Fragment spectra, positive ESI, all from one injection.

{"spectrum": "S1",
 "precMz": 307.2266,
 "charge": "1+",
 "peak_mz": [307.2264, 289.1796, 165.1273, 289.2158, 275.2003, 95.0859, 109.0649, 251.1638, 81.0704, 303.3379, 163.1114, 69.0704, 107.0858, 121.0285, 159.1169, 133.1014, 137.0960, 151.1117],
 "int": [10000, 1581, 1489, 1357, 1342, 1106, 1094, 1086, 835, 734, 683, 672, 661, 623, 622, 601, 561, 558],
 "annotation": ["C19H31O3+ precursor", "", "C11H17O+ (C8H14O2 lost)", "", "C18H27O2+ (CH4O lost)", "C7H11+", "C7H9O+ (C12H22O2 lost)", "C15H23O3+ (C4H8 lost)", "C6H9+", "", "C11H15O+ (C8H16O2 lost)", "C5H9+", "C8H11+", "C7H5O2+ (C12H26O lost)", "C12H15+ (C7H16O3 lost)", "C10H13+ (C9H18O3 lost)", "C9H13O+ (C10H18O2 lost)", "C10H15O+ (C9H16O2 lost)"]}
Result: The ion is C19H31O3+. RT 10.4 min.

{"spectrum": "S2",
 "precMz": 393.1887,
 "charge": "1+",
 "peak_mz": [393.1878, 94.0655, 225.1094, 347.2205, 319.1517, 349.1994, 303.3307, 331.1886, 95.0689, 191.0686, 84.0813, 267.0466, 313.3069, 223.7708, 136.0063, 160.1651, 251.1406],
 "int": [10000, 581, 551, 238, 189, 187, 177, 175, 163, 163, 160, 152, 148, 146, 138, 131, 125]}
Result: Mass differences fit CO2 to 349.1994. By mass alone: 94.0655 C6H8N+, 84.0813 C5H10N+. Possible markers: 84.0813 (lysine or pipecolate immonium). No formula scored well. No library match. RT 10.4 min.

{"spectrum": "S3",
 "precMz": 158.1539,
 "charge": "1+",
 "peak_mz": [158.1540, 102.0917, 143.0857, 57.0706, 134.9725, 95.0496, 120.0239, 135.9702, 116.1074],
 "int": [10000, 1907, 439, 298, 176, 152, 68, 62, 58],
 "annotation": ["C9H20NO+ precursor", "C5H12NO+ (C4H8 lost)", "", "C4H9+ (C5H11NO lost)", "", "", "", "", ""]}
Result: Ion C9H20NO+, likely [M+H]+ of C9H19NO; structure open. RT 10.5 min.
Ranked candidates for C9H19NO [M+H]+: N,N-dibutylformamide, CCCCN(C=O)CCCC: 0.10; N-(2-methylpropyl)pentanamide, CCCCC(=O)NCC(C)C: 0.05; something else: 0.85

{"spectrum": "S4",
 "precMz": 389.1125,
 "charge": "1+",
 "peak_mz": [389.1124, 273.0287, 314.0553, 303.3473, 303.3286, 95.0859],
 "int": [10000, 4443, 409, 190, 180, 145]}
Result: Formula candidates: C13H27O9P2+ (score 0.53, explains 53%); C14H21N4O7S+ (score 0.09, explains 53%). The first would be C13H26O9P2 as [M+H]+. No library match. RT 10.5 min.

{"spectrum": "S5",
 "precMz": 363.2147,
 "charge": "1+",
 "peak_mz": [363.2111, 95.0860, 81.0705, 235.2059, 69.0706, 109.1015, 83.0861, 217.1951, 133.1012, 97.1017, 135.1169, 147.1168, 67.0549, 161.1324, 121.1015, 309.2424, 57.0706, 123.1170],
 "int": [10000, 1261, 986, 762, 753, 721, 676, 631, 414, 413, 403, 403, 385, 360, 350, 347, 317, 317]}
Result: By mass alone: 161.1324 C12H17+, 147.1168 C11H15+, 135.1169 C10H15+, 133.1012 C10H13+, 123.1170 C9H15+, 121.1015 C9H13+, 109.1015 C8H13+, 97.1017 C7H13+, 95.0860 C7H11+, 83.0861 C6H11+, 81.0705 C6H9+, 69.0706 C5H9+, 67.0549 C5H7+. No formula scored well. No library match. RT 10.5 min.

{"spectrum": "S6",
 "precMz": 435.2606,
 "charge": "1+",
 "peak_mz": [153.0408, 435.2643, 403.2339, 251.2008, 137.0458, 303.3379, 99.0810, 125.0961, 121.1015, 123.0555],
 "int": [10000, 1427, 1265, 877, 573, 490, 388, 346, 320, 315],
 "annotation": ["C5H5N4O2+", "C22H35N4O5+ precursor", "C21H31N4O4+ (CH4O lost)", "C16H27O2+ (C6H8N4O3 lost)", "C5H5N4O+", "", "", "", "", ""]}
Result: Best ion formula, uncertain: C22H35N4O5+. RT 10.6 min.

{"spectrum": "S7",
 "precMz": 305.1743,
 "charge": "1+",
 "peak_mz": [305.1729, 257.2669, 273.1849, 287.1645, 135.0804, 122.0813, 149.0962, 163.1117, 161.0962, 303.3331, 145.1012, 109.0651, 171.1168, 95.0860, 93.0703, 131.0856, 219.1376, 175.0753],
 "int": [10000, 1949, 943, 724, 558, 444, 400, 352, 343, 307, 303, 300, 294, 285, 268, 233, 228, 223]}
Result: Mass differences fit H2O to 287.1645. By mass alone: 171.1168 C13H15+, 163.1117 C11H15O+, 149.0962 C10H13O+, 145.1012 C11H13+, 135.0804 C9H11O+, 131.0856 C10H11+, 109.0651 C7H9O+, 95.0860 C7H11+, 93.0703 C7H9+. No formula scored well. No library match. RT 10.9 min.

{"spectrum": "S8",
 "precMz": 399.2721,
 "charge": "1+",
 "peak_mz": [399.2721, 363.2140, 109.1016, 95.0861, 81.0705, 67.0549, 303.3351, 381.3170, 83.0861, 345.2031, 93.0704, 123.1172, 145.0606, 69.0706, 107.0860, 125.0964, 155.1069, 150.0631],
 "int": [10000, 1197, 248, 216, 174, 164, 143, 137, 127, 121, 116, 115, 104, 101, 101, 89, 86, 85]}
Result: By mass alone: 155.1069 C9H15O2+, 145.0606 C5H9N2O3+, 125.0964 C8H13O+, 123.1172 C9H15+, 109.1016 C8H13+, 107.0860 C8H11+, 95.0861 C7H11+, 93.0704 C7H9+, 83.0861 C6H11+, 81.0705 C6H9+, 67.0549 C5H7+. No formula scored well. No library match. RT 10.9 min.

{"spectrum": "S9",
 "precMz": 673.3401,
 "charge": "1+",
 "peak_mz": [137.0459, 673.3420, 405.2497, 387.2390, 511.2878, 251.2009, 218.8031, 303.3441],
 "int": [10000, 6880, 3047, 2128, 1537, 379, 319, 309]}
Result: Mass differences fit C6H10O5 to 511.2878. By mass alone: 137.0459 C5H5N4O+. No formula scored well. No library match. RT 11.0 min.

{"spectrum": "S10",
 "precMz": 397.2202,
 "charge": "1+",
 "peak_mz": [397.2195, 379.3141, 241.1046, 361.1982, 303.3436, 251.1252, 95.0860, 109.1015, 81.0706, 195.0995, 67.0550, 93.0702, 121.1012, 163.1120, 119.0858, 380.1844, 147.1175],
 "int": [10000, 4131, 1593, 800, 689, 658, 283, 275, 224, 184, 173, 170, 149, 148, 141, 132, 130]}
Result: By mass alone: 109.1015 C8H13+, 95.0860 C7H11+, 81.0706 C6H9+. No formula scored well. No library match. RT 11.0 min.

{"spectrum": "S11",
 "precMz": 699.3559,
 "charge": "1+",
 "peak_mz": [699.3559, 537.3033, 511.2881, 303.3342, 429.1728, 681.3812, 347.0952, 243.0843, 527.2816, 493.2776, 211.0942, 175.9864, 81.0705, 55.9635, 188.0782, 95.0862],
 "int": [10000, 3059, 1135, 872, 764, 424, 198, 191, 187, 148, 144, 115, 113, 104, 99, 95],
 "annotation": ["C33H56NaO14+ precursor", "C27H46NaO9+ (C6H10O5 lost)", "C25H44NaO9+ (C8H12O5 lost)", "", "C18H30NaO10+", "", "C12H20NaO10+", "C9H16NaO6+", "", "C25H42NaO8+", "C9H16NaO4+", "", "", "", "", ""]}
Result: Best ion formula, uncertain: C33H56NaO14+. RT 11.0 min.

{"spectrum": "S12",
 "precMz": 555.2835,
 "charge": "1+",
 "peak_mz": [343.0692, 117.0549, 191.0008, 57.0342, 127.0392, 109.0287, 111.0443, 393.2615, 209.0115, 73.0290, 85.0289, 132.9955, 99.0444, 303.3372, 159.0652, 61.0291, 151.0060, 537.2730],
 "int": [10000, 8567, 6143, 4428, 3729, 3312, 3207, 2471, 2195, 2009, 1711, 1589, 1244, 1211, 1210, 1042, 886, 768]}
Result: Formula candidates: C25H47O11S+ (score 0.54, explains 85%). The first would be C25H46O11S as [M+H]+. If C25H47O11S+: peaks explained: 537.2730 C25H45O10S+, 343.0692 C11H19O10S+, 209.0115 C6H9O6S+, 191.0008 C6H7O5S+, 159.0652 C7H11O4+, 151.0060 C4H7O4S+, 132.9955 C4H5O3S+, 127.0392 C6H7O3+, 117.0549 C5H9O3+, 111.0443 C6H7O2+, 109.0287 C6H5O2+, 99.0444 C5H7O2+, 85.0289 C4H5O2+, 73.0290 C3H5O2+, 61.0291 C2H5O2+, 57.0342 C3H5O+. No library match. RT 11.2 min.

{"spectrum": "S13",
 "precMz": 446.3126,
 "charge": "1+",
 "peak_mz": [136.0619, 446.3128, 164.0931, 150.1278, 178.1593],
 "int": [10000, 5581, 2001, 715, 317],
 "annotation": ["C5H6N5+", "C24H40N5O3+ precursor", "C7H10N5+", "C10H16N+", ""]}
Result: Best ion formula, uncertain: C24H40N5O3+. RT 11.5 min.
Ranked candidates for C24H39N5O3 [M+H]+: COC(=O)CCCCCCCCCCCCCCCCC(=O)Nc1ncnc2nc[nH]c12 (in silico): 0.11; something else: 0.89

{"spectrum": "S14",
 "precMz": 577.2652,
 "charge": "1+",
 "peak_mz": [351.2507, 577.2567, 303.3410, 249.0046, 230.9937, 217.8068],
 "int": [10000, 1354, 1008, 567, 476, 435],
 "annotation": ["C19H36NaO4+", "", "", "C6H10NaO7S+", "", ""]}
Result: Ion C25H46NaO11S+, likely [M+Na]+ of C25H46O11S; structure open. RT 11.5 min.

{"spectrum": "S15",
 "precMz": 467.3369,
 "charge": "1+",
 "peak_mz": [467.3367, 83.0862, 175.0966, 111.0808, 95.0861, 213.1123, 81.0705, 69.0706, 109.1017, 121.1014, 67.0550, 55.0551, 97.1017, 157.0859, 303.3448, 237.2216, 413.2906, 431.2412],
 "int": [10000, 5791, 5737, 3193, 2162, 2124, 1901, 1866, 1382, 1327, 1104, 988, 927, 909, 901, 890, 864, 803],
 "annotation": ["C27H47O6+ precursor", "C6H11+", "C8H15O4+", "C7H11O+", "C7H11+", "C11H17O4+", "C6H9+", "C5H9+", "C8H13+", "C9H13+", "C5H7+", "C4H7+", "C7H13+", "C8H13O3+", "", "C16H29O+", "C23H41O6+ (C4H6 lost)", ""]}
Result: Best ion formula, uncertain: C27H47O6+. RT 11.5 min.

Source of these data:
Listed for the study as a whole: Synechococcus, environmental samples
Mass spectrometer: Orbitrap QExactive HF
Preparation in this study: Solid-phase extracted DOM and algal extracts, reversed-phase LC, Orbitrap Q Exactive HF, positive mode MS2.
Sample metadata: material: algal extract
Study: DOM Interlab-LCMS 2021 - lab15
Keywords: DOM, Interlab Study
Accession: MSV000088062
